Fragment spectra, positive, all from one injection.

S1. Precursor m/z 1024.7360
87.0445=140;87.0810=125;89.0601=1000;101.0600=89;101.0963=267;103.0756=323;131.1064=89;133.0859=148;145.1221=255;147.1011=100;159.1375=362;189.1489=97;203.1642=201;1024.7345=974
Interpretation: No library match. No formula scored well. Small ions: 133.0859 C6H13O3+, 131.1064 C7H15O2+, 103.0756 C5H11O2+, 101.0963 C6H13O+, 101.0600 C5H9O2+, 89.0601 C4H9O2+, 87.0810 C5H11O+, 87.0445 C4H7O2+. Often a marker: 89.0601 (polyethylene glycol unit); isomers are possible. Elutes at 2.4 min.

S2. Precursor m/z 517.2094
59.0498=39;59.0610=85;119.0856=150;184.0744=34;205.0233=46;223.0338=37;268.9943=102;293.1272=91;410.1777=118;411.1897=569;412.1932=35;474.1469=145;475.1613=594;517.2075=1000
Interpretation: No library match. No formula scored well. Small ions: 119.0856 C9H11+. Elutes at 2.4 min.

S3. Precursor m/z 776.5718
57.0706=240 = C4H9+;59.0499=1000 = C3H7O+;87.0809=149 = C5H11O+;89.0601=661 = C4H9O2+;101.0600=97 = C5H9O2+;101.0964=306 = C6H13O+;103.0756=348 = C5H11O2+;115.1118=131 = C7H15O+;131.1065=101 = C7H15O2+;145.1221=211 = C8H17O2+;147.1014=94 = C7H15O3+;159.1376=491 = C9H19O2+;203.1638=212 = C11H23O3+;776.5707=384 = C38H82NO14+ precursor
Interpretation: C38H82NO14+; most likely C38H78O14 as [M+NH4]+. No structure assigned. Elutes at 2.5 min.

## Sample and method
Sample origin: Homo sapiens
Instrument: Q-Exactive MS
Study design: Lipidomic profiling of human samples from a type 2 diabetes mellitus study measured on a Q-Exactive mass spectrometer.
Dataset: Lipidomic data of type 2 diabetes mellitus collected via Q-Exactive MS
Keywords: metabolomics
MassIVE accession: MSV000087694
